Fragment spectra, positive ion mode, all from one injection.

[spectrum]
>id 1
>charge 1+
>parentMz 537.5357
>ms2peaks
281.2955 [0.283] "C18H37N2+"
282.2795 [1.000] "C18H36NO+"
299.3061 [0.210] "C18H39N2O+"
537.5356 [0.076] "C34H69N2O2+ (precursor)"
Assignment: Likely N-[2-(hexadecanoylamino)ethyl]hexadecanamide, CCCCCCCCCCCCCCCC(=O)NCCNC(=O)CCCCCCCCCCCCCCC or a close isomer (C34H68N2O2, [M+H]+). Likely class: Fatty Acyls. Estimated probability 0.73. Elutes at 11.1 min.
Structure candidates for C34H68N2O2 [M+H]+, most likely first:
  73% N-[2-(hexadecanoylamino)ethyl]hexadecanamide, CCCCCCCCCCCCCCCC(=O)NCCNC(=O)CCCCCCCCCCCCCCC
  4% 2-hexyl-N-[2-(2-hexyldecanoylamino)ethyl]decanamide, CCCCCCCCC(CCCCCC)C(=O)NCCNC(=O)C(CCCCCC)CCCCCCCC
  23% none of these

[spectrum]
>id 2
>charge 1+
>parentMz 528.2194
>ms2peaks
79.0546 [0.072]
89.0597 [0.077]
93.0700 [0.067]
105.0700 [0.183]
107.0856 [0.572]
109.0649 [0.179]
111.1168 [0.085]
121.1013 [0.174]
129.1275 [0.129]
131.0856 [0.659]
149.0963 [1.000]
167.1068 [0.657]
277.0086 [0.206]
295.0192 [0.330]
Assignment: Candidate ion formulas, none certain: C23H34N3O11+ (100% of fragment height). By mass alone: 167.1068 C10H15O2+, 149.0963 C10H13O+, 131.0856 C10H11+, 129.1275 C8H17O+, 111.1168 C8H15+, 109.0649 C7H9O+, 107.0856 C8H11+, 105.0700 C8H9+, 93.0700 C7H9+, 89.0597 C4H9O2+, 79.0546 C6H7+. Elutes at 11.2 min.

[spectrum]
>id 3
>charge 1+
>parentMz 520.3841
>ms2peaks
81.0702 [0.035]
85.0650 [0.043] "C5H9O+"
85.1014 [0.091] "C6H13+"
95.0856 [0.035]
109.1013 [0.034]
182.1542 [0.204] "C11H20NO+"
200.1647 [0.221] "C11H22NO2+"
229.1802 [1.000] "C13H25O3+"
427.3058 [0.098] "C24H43O6+"
Assignment: Best ion formula, uncertain: C27H54NO8+. Estimated probability 0.85. Elutes at 11.2 min.

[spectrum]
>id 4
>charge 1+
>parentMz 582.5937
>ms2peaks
281.2955 [0.353] "C18H37N2+"
282.2795 [1.000] "C18H36NO+"
299.3060 [0.267] "C18H39N2O+"
537.5357 [0.211] "C34H69N2O2+"
Assignment: C36H76N3O2+; most likely C36H72N2O2 as [M+NH4]+. No structure assigned. Estimated probability 0.76. Elutes at 11.2 min.
Structure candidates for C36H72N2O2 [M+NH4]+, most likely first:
  62% N-[2-(hexadecanoylamino)ethyl]octadecanamide, CCCCCCCCCCCCCCCCCC(=O)NCCNC(=O)CCCCCCCCCCCCCCC
  38% none of these

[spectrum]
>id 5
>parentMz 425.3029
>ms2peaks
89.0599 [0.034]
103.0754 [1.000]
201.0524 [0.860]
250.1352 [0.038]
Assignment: Candidate ion formulas, none certain: C21H46O6P+ (84% of fragment height). If right, neutral C21H45O6P, [M+H]+. Assuming C21H46O6P+: assigned ions: 201.0524 C5H14O6P+, 103.0754 C5H11O2+. Elutes at 11.2 min.

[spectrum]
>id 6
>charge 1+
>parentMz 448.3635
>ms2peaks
81.0700 [0.442] "C6H9+"
85.0649 [0.672] "C5H9O+"
95.0856 [0.365] "C7H11+"
107.0857 [0.581] "C8H11+"
113.0599 [0.428] "C6H9O2+"
123.1168 [0.550] "C9H15+"
127.0756 [0.259] "C7H11O2+"
149.0962 [0.254] "C10H13O+"
166.1229 [0.441] "C10H16NO+"
199.1329 [0.764] "C11H19O3+"
200.1650 [0.278] "C11H22NO2+"
267.1959 [1.000]
281.2107 [0.248]
285.2064 [0.335]
Assignment: Ion formula C24H50NO6+; adduct and structure open. A better scan would help confirm this. Estimated probability 0.97. Elutes at 11.2 min.

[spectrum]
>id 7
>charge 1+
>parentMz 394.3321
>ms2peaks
84.0810 [0.066] "C5H10N+"
89.0598 [0.124]
112.0758 [1.000] "C6H10NO+"
113.0598 [0.032]
130.0864 [0.839] "C6H12NO2+"
133.0860 [0.072]
195.1229 [0.132]
Assignment: C24H44NO3+; most likely C24H43NO3 as [M+H]+. No structure assigned. Estimated probability 0.85. Elutes at 11.2 min.

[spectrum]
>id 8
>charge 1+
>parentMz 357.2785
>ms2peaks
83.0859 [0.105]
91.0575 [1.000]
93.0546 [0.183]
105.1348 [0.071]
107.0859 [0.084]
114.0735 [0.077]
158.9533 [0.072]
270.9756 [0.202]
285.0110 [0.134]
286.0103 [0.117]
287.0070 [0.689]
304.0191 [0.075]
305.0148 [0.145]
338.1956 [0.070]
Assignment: Best ion formula, uncertain: C24H37O2+. A better scan would help confirm this. Much of the strong signal is not assigned to this ion. Elutes at 11.2 min.

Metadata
Source given for the study: environmental samples
Instrument: Q Exactive
Study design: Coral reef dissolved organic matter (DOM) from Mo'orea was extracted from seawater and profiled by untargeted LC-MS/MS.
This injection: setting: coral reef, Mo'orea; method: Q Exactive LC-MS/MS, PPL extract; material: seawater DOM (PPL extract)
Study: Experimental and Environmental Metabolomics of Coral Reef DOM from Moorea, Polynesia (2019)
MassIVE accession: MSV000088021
